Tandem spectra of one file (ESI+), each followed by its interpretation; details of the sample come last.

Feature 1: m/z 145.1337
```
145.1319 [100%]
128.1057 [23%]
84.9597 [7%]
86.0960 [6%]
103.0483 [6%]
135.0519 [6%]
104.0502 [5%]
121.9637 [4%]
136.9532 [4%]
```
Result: Ion C7H17N2O+, likely [M+H]+ of C7H16N2O; structure open. Elutes at 1.7 min.

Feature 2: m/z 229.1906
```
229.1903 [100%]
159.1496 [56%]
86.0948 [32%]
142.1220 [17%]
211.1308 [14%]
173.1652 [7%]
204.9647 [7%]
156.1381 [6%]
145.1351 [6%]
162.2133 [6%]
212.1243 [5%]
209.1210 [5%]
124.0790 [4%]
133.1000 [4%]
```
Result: Ion C12H25N2O2+, likely [M+H]+ of C12H24N2O2; structure open. Class: Carboxylic acids and derivatives. Elutes at 2.7 min.
Structure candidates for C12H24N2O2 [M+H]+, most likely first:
  N-[5-(propanoylamino)pentyl]butanamide, CCCC(=O)NCCCCCNC(=O)CC, p=0.20
  C4:0 N,N-diacyl putrescine, CCCC(=O)NCCCCNC(=O)CCC, p=0.06
  N-(6-acetamidohexyl)butanamide, CCCC(=O)NCCCCCCNC(C)=O, p=0.05
  2-methyl-N-[5-(propanoylamino)pentyl]propanamide, CCC(=O)NCCCCCNC(=O)C(C)C, p=0.04
  something else, p=0.65
Peaks:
  133.1000: C10H13+
  142.1220: C8H16NO+
  156.1381: C9H18NO+
  159.1496: C8H19N2O+
  173.1652: C9H21N2O+
  229.1903: C12H25N2O2+ precursor

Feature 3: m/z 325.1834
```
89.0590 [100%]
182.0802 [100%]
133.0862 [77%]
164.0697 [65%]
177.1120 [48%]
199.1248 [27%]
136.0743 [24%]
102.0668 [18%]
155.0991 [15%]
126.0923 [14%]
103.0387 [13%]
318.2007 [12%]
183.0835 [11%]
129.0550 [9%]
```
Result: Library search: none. Formula: undetermined. By mass alone: 133.0862 C6H13O3+, 129.0550 C6H9O3+, 103.0387 C4H7O3+, 89.0590 C4H9O2+. Possible markers: 133.0862 (polyethylene glycol unit), 89.0590 (polyethylene glycol unit). Elutes at 3.1 min.

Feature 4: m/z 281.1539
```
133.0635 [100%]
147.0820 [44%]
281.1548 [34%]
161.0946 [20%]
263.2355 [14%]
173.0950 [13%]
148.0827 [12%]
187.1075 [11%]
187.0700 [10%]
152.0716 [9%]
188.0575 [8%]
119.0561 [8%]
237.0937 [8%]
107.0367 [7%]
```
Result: Best ion formula, uncertain: C19H21O2+. Another ion of the same compound would help confirm this. Elutes at 3.8 min.
Peaks:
  133.0635: C9H9O+
  173.0950: C12H13O+
  281.1548: C19H21O2+ precursor

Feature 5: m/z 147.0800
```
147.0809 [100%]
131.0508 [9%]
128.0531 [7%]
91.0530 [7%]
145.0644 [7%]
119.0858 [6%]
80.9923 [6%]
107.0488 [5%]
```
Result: Ion C10H11O+, likely [M+H]+ of C10H10O; structure open. Elutes at 3.9 min.

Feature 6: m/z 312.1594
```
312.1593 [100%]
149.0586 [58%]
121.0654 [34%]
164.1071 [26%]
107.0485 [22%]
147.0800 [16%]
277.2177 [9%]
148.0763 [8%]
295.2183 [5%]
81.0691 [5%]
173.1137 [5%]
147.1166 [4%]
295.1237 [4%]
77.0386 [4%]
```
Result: Ion C19H22NO3+, likely [M+H]+ of C19H21NO3; structure open. Elutes at 4.2 min.
Peaks:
  77.0386: C6H5+
  81.0691: C6H9+
  107.0485: C7H7O+
  121.0654: C8H9O+
  147.0800: C10H11O+
  147.1166: C11H15+
  148.0763: C9H10NO+
  149.0586: C9H9O2+
  164.1071: C10H14NO+
  312.1593: C19H22NO3+ precursor

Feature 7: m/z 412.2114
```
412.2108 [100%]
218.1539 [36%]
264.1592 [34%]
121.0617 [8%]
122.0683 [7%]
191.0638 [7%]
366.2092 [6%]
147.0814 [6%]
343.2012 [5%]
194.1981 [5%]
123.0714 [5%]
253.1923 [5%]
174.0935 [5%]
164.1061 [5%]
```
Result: Ion C24H30NO5+, likely [M+H]+ of C24H29NO5; structure open. Elutes at 4.5 min.

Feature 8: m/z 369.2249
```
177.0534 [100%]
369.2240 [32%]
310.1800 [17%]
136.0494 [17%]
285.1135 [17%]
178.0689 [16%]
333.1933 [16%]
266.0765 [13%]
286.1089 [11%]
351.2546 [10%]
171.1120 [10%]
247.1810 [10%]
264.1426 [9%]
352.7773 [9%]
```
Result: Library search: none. Formula: undetermined. Elutes at 4.7 min.

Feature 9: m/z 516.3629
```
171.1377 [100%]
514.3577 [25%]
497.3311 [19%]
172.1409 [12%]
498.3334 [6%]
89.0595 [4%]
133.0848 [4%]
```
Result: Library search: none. Ranked ion formulas (unconfirmed): C26H50N3O7+ (50% of fragment height). By mass alone: 171.1377 C10H19O2+. Elutes at 5.0 min.

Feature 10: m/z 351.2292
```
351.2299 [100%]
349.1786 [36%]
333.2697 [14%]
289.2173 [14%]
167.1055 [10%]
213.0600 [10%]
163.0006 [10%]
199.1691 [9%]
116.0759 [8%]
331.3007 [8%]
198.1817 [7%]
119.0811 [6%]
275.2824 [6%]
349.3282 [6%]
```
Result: Ion formula C22H32NaO2+; adduct and structure open. Another ion of the same compound would help confirm this. Elutes at 7.1 min.

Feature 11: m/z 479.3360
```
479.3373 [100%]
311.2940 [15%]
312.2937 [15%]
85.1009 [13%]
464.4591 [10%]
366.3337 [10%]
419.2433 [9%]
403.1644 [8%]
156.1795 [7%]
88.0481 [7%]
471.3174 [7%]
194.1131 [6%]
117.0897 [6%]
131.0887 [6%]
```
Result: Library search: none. Formula: undetermined. By mass alone: 85.1009 C6H13+. Elutes at 8.2 min.

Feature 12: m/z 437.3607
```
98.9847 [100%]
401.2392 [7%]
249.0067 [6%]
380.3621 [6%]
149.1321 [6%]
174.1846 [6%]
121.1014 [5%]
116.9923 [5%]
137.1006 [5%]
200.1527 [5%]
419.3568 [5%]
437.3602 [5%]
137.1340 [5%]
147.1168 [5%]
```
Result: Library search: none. Formula: undetermined. By mass alone: 174.1846 C10H24NO+, 149.1321 C11H17+, 121.1014 C9H13+. Elutes at 8.3 min.

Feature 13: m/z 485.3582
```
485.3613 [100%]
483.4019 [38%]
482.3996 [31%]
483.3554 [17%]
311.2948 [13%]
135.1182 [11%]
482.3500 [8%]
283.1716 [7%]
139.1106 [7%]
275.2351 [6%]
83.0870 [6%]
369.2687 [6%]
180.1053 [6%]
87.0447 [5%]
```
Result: Best ion formula, uncertain: C29H50NaO4+. Another ion of the same compound would help confirm this. Elutes at 8.5 min.

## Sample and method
Organism or sample type: Homo sapiens
Acquired on: maXis
Study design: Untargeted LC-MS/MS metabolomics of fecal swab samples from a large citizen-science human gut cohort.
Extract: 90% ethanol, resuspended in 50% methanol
Clinical group: unhealthy (not otherwise specified)
Material: feces
Title: AmericanGut3K dataset
